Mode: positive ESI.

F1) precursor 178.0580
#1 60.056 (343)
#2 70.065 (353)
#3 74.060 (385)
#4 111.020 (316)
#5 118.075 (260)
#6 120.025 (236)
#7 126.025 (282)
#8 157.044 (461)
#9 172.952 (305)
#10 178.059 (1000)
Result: Best ion formula, uncertain: C6H9N3NaO2+. Another ion of the same compound would help confirm this. Elutes at 16 s.

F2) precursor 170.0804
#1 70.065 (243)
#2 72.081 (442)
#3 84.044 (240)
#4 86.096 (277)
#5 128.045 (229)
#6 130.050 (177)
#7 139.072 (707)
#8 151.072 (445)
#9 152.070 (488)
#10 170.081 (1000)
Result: Best ion formula, uncertain: C8H12NO3+. (p = 0.78). Elutes at 25 s.
Peak assignments: 70.065 = C4H8N+ (loss of C4H4O3) | 72.081 = C4H10N+ (loss of C4H2O3) | 84.044 = C4H6NO+ (loss of C4H6O2) | 86.096 = C5H12N+ (loss of C3O3) | 130.050 = C5H8NO3+ (loss of C3H4) | 152.070 = C8H10NO2+ (loss of H2O) | 170.081 = C8H12NO3+ (precursor)

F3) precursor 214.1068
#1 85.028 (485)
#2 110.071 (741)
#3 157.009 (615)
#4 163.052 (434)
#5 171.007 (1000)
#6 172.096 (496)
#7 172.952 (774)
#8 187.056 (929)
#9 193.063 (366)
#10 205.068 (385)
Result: The ion is C10H16NO4+. A better scan would help confirm this. Much of the strong signal is not assigned to this ion. Elutes at 14 s.

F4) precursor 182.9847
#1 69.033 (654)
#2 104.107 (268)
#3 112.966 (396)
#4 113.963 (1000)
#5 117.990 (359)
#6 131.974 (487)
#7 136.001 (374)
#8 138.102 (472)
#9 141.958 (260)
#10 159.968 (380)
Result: Likely inorganic or metal-containing ion. A better scan would help confirm this. (p = 0.78). Elutes at 14 s.

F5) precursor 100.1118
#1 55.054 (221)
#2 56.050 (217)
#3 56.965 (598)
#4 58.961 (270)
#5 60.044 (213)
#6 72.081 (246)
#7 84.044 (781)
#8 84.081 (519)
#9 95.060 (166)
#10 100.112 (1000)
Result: Ion C6H14N+, likely [M+H]+ of C6H13N; structure open. Elutes at 14 s.

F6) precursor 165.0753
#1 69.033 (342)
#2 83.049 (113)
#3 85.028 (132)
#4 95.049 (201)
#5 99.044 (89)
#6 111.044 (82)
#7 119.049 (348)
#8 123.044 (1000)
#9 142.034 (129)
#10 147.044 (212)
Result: Ion C6H13O5+, likely [M+H]+ of C6H12O5; structure open. Much of the strong signal is not assigned to this ion. Elutes at 21 s.

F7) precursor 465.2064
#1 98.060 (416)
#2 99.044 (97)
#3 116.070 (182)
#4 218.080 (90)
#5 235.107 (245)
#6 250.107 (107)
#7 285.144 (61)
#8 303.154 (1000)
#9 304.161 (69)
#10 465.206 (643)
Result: [M+H]+ of C19H32N2O11; a weak lead is COC1=C(NC(CCC(N)=O)COC2OC(CO)C(O)C(O)C2O)CC(O)(CO)CC1=O or something close to it. (p = 0.52). Elutes at 20 s.
Peak assignments: 98.060 = C5H8NO+ | 99.044 = C5H7O2+ | 116.070 = C5H10NO2+ | 218.080 = C12H12NO3+ | 235.107 = C12H15N2O3+ | 250.107 = C13H16NO4+ | 285.144 = C13H21N2O5+ (loss of C6H12O6) | 303.154 = C13H23N2O6+ (loss of C6H10O5) | 465.206 = C19H33N2O11+ (precursor)
Candidates for C19H32N2O11 [M+H]+, with the chance of each: 0.26 COC1=C(NC(CCC(N)=O)COC2OC(CO)C(O)C(O)C2O)CC(O)(CO)CC1=O | 0.13 COC1=C(NC(CCC(N)=O)COC2C(CO)OC(O)C(O)C2O)CC(O)(CO)CC1=O | 0.61 other

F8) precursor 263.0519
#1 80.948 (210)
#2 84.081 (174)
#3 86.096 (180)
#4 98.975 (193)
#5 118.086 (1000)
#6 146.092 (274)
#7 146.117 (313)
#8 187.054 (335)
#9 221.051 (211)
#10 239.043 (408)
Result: Low-mass fragments fit 146.092 C5H12N3O2+, 118.086 C5H12NO2+, 86.096 C5H12N+, 84.081 C5H10N+. Commonly read as 86.096 (leucine or isoleucine immonium), 84.081 (lysine or pipecolate immonium), though other structures fit. Elutes at 16 s.

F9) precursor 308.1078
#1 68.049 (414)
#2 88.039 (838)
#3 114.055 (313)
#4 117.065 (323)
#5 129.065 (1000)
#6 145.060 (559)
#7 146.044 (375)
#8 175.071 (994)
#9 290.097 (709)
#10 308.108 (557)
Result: Tentatively Aspergillomarasmine A, NC(CNC(CNC(CC(=O)O)C(=O)O)C(=O)O)C(=O)O (C10H17N3O8, [M+H]+). Likely class: Carboxylic acids and derivatives. (p = 0.60). Elutes at 21 s.
Peak assignments: 68.049 = C4H6N+ | 88.039 = C3H6NO2+ | 114.055 = C5H8NO2+ (loss of C5H10N2O6) | 117.065 = C4H9N2O2+ (loss of C6H9NO6) | 129.065 = C5H9N2O2+ (loss of C5H9NO6) | 145.060 = C5H9N2O3+ (loss of C5H9NO5) | 146.044 = C5H8NO4+ (loss of C5H10N2O4) | 175.071 = C6H11N2O4+ (loss of C4H7NO4) | 290.097 = C10H16N3O7+ (loss of H2O) | 308.108 = C10H18N3O8+ (precursor)
Candidates for C10H17N3O8 [M+H]+, with the chance of each: 0.60 Aspergillomarasmine A, NC(CNC(CNC(CC(=O)O)C(=O)O)C(=O)O)C(=O)O | 0.40 other

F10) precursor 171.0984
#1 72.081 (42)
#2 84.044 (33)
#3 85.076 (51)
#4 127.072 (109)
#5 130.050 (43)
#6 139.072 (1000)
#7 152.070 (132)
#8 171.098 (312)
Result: [M+H]+ of C5H10N6O, probably 2-N-(methoxymethyl)-1,3,5-triazine-2,4,6-triamine, COCNc1nc(N)nc(N)n1. Likely class: Triazines. (p = 0.73). Elutes at 21 s.
Candidates for C5H10N6O [M+H]+, with the chance of each: 0.73 2-N-(methoxymethyl)-1,3,5-triazine-2,4,6-triamine, COCNc1nc(N)nc(N)n1 | 0.27 other

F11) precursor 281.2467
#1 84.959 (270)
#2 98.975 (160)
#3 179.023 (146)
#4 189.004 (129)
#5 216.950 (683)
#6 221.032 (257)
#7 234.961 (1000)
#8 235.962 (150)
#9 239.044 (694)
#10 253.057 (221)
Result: The ion is C18H33O2+. A better scan would help confirm this. Much of the strong signal is not assigned to this ion. Elutes at 15 s.

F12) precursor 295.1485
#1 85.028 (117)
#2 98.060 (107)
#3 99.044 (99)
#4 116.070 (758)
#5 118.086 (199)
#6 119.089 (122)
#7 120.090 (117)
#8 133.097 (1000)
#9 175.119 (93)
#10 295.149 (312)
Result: Ion C11H23N2O7+, likely [M+H]+ of C11H22N2O7; structure open. (p = 0.77). Elutes at 15 s.
Peak assignments: 85.028 = C4H5O2+ | 98.060 = C5H8NO+ (loss of C6H15NO6) | 99.044 = C5H7O2+ (loss of C6H16N2O5) | 116.070 = C5H10NO2+ (loss of C6H13NO5) | 118.086 = C5H12NO2+ (loss of C6H11NO5) | 133.097 = C5H13N2O2+ (loss of C6H10O5) | 295.149 = C11H23N2O7+ (precursor)

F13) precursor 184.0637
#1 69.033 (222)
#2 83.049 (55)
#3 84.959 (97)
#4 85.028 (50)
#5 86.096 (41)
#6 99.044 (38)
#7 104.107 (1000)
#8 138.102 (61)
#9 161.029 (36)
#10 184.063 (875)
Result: Tentatively choline sulfate, C[N+](C)(C)CCOS(=O)(=O)[O-] (C5H13NO4S, [M+H]+). Likely class: Organic sulfuric acids and derivatives. (p = 0.70). Elutes at 17 s.
Peak assignments: 69.033 = C4H5O+ (loss of CH9NO3S) | 83.049 = C5H7O+ (loss of H7NO3S) | 85.028 = C4H5O2+ (loss of CH9NO2S) | 86.096 = C5H12N+ (loss of H2O4S) | 104.107 = C5H14NO+ (loss of SO3) | 184.063 = C5H14NO4S+ (precursor)
Candidates for C5H13NO4S [M+H]+, with the chance of each: 0.70 choline sulfate, C[N+](C)(C)CCOS(=O)(=O)[O-] | 0.30 other

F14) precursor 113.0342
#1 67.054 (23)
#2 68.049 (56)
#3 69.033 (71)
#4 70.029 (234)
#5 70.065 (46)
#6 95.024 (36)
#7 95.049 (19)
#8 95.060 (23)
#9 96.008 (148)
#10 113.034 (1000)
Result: Ion C4H5N2O2+, likely [M+H]+ of C4H4N2O2; structure open. A better scan would help confirm this. (p = 0.93). Elutes at 23 s.
Peak assignments: 70.029 = C3H4NO+ (loss of HNCO) | 95.024 = C4H3N2O+ (loss of H2O) | 96.008 = C4H2NO2+ (loss of NH3) | 113.034 = C4H5N2O2+ (precursor)
Candidates for C4H4N2O2 [M+H]+, with the chance of each: 0.24 Uracil, O=c1cc[nH]c(=O)[nH]1 | 0.05 4-iminooxazin-3-one, N=c1cco[nH]c1=O | 0.71 other

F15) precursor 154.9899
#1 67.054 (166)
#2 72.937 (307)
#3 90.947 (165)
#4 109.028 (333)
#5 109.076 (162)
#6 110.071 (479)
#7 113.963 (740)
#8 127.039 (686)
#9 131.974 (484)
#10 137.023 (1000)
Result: Probably not a sample metabolite as such: iron adduct ion, FeC4H7N2O+. (p = 0.93). Elutes at 27 s.

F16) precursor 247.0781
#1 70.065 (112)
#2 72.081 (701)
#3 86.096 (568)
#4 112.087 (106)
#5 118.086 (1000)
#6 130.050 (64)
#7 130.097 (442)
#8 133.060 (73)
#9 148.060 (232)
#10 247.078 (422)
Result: Low-mass fragments fit 130.050 C5H8NO3+, 112.087 C5H10N3+, 72.081 C4H10N+, 70.065 C4H8N+. Elutes at 18 s.

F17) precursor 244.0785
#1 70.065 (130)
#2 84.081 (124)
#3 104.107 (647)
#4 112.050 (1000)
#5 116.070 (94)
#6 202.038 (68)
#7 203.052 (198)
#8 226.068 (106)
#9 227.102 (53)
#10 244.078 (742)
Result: Ion C8H15NNaO6+, likely [M+Na]+ of C8H15NO6; structure open. Likely class: Organooxygen compounds. (p = 0.91). Elutes at 16 s.
Peak assignments: 70.065 = C4H8N+ (loss of C4H7NaO6) | 84.081 = C5H10N+ (loss of C3H5NaO6) | 104.107 = C5H14NO+ (loss of C3HNaO5) | 116.070 = C5H10NO2+ (loss of C3H5NaO4) | 203.052 = C6H12NaO6+ (loss of C2H3N) | 226.068 = C8H13NNaO5+ (loss of H2O) | 244.078 = C8H15NNaO6+ (precursor)
Candidates for C8H15NO6 [M+Na]+, with the chance of each: 0.08 N-acetylglucosamine, CC(=O)NC1C(O)OC(CO)C(O)C1O | 0.07 N-Acetyl-D-Mannosamine, CC(=O)NC(C=O)C(O)C(O)C(O)CO | 0.85 other

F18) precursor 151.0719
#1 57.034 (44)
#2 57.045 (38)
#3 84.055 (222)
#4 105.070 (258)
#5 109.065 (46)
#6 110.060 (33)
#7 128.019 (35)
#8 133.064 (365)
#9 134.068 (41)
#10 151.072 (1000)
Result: Best ion formula, uncertain: C7H12NaO2+. Another ion of the same compound would help confirm this. Elutes at 28 s.

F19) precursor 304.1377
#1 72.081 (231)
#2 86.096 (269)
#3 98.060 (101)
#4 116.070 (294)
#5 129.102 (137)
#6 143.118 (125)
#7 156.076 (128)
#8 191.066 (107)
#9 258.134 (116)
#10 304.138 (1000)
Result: Best ion formula, uncertain: C13H22NO7+. (p = 0.59). Elutes at 22 s.
Peak assignments: 72.081 = C4H10N+ | 86.096 = C5H12N+ | 98.060 = C5H8NO+ | 116.070 = C5H10NO2+ (loss of C8H12O5) | 258.134 = C12H20NO5+ (loss of CH2O2) | 304.138 = C13H22NO7+ (precursor)

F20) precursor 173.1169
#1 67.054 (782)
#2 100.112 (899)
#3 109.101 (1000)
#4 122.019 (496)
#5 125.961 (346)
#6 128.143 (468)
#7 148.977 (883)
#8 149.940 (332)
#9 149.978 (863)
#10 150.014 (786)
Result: Precursor loses CH2O2 + H2O to 109.101. Low-mass fragments fit 109.101 C8H13+, 100.112 C6H14N+, 67.054 C5H7+. Elutes at 13 s.

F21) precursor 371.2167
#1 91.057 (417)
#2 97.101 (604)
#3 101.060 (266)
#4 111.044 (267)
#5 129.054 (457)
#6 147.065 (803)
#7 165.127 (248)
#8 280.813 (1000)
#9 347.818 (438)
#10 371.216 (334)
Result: Low-mass fragments fit 165.127 C11H17O+, 147.065 C6H11O4+, 129.054 C6H9O3+, 111.044 C6H7O2+, 101.060 C5H9O2+, 97.101 C7H13+. Elutes at 13 s.

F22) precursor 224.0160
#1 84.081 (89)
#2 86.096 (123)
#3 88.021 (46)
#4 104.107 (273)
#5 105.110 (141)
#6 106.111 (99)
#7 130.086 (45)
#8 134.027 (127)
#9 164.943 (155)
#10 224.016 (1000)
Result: Precursor loses C3H9N to 164.943. Elutes at 16 s.

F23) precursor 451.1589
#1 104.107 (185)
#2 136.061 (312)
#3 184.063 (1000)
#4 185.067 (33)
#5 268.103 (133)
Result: Low-mass fragments fit 136.061 C5H6N5+, 104.107 C5H14NO+. Commonly read as 136.061 (protonated adenine), 104.107 (choline), though other structures fit. Elutes at 20 s.

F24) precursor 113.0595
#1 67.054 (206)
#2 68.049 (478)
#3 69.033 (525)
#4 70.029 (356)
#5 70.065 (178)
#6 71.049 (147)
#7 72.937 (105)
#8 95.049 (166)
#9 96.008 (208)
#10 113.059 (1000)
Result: Precursor loses H2O to 95.049, C2H2O to 71.049, CH2O2 to 67.054. Low-mass fragments fit 95.049 C6H7O+, 71.049 C4H7O+, 70.029 C3H4NO+, 69.033 C4H5O+, 68.049 C4H6N+, 67.054 C5H7+. Elutes at 28 s.

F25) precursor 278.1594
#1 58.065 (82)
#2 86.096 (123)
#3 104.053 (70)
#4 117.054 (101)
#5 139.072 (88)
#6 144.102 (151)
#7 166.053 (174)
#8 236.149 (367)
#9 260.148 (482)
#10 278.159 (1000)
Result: Best ion formula, uncertain: C12H24NO6+. (p = 0.63). Elutes at 24 s.
Peak assignments: 58.065 = C3H8N+ | 86.096 = C5H12N+ (loss of C7H12O6) | 117.054 = C5H9O3+ (loss of C7H15NO3) | 144.102 = C7H14NO2+ (loss of C5H10O4) | 236.149 = C10H22NO5+ (loss of C2H2O) | 260.148 = C12H22NO5+ (loss of H2O) | 278.159 = C12H24NO6+ (precursor)

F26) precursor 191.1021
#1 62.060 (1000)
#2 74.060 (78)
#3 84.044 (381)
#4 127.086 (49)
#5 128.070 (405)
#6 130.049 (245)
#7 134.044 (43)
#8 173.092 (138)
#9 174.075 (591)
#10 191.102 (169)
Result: Tentatively n5-(2-hydroxyethyl)-l-glutamine, NC(CCC(=O)NCCO)C(=O)O (C7H14N2O4, [M+H]+). Likely class: Carboxylic acids and derivatives. (p = 0.64). Elutes at 19 s.
Peak assignments: 62.060 = C2H8NO+ (loss of C5H7NO3) | 74.060 = C3H8NO+ (loss of C4H7NO3) | 84.044 = C4H6NO+ (loss of C3H9NO3) | 127.086 = C6H11N2O+ (loss of CH2O2 + H2O) | 128.070 = C6H10NO2+ (loss of CH5NO2) | 130.049 = C5H8NO3+ (loss of C2H7NO) | 134.044 = C4H8NO4+ (loss of C3H7N) | 173.092 = C7H13N2O3+ (loss of H2O) | 174.075 = C7H12NO4+ (loss of NH3) | 191.102 = C7H15N2O4+ (precursor)
Candidates for C7H14N2O4 [M+H]+, with the chance of each: 0.64 n5-(2-hydroxyethyl)-l-glutamine, NC(CCC(=O)NCCO)C(=O)O | 0.12 2-amino-5-(2-aminoethoxy)-5-oxopentanoic acid, NCCOC(=O)CCC(N)C(=O)O | 0.24 other

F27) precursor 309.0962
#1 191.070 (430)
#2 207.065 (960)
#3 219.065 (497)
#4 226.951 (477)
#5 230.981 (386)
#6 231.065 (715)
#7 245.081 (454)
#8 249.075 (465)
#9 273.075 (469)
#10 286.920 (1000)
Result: Ion C15H17O7+, likely [M+H]+ of C15H16O7; structure open. (p = 0.79). Elutes at 13 s.
Peak assignments: 191.070 = C11H11O3+ (loss of C4H6O4) | 207.065 = C11H11O4+ (loss of C4H6O3) | 219.065 = C12H11O4+ (loss of C3H6O3) | 231.065 = C13H11O4+ (loss of C2H6O3) | 245.081 = C14H13O4+ (loss of CH2O2 + H2O) | 249.075 = C13H13O5+ (loss of C2H4O2) | 273.075 = C15H13O5+ (loss of 2 H2O)

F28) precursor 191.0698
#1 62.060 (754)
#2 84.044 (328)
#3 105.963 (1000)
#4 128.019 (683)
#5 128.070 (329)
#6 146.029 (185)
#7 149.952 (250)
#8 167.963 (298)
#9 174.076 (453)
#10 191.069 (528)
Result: Best ion formula, uncertain: C11H11O3+. A better scan would help confirm this. Much of the strong signal is not assigned to this ion. Elutes at 14 s.

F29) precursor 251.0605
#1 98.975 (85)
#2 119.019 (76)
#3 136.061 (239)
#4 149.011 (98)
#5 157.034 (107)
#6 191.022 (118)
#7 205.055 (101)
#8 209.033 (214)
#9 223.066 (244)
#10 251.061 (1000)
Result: Precursor loses CO to 223.066, CH2O2 to 205.055, C5H8O4 to 119.019. Elutes at 18 s.

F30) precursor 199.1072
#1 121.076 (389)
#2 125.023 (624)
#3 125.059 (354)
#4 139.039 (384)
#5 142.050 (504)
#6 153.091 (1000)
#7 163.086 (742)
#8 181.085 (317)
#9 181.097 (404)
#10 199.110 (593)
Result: Ion C9H15N2O3+, likely [M+H]+ of C9H14N2O3; structure open. (p = 0.95). Elutes at 26 s.
Peak assignments: 121.076 = C7H9N2+ (loss of C2H6O3) | 125.023 = C6H5O3+ (loss of C3H10N2) | 125.059 = C7H9O2+ (loss of C2H6N2O) | 139.039 = C7H7O3+ (loss of C2H8N2) | 142.050 = C6H8NO3+ (loss of C3H7N) | 163.086 = C9H11N2O+ (loss of 2 H2O) | 181.097 = C9H13N2O2+ (loss of H2O)
Candidates for C9H14N2O3 [M+H]+, with the chance of each: 0.35 2-Methyl-3-(2',3',4'-trihydroxybutyl)pyrazine, Cc1nccnc1CC(O)C(O)CO | 0.04 4-(6-methylpyrazin-2-yl)butane-1,2,3-triol, Cc1cncc(CC(O)C(O)CO)n1 | 0.61 other

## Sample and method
Organism: Alternaria
MS platform: Q Exactive
Study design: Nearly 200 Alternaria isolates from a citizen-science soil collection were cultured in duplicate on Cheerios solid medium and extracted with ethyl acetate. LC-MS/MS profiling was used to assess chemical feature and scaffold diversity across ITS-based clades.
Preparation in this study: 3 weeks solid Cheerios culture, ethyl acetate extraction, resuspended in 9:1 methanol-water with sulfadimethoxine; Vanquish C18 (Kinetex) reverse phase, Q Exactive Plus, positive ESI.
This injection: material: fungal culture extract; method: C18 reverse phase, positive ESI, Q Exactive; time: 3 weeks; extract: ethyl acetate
Title: Chemical and Genetic Fungal Diversity
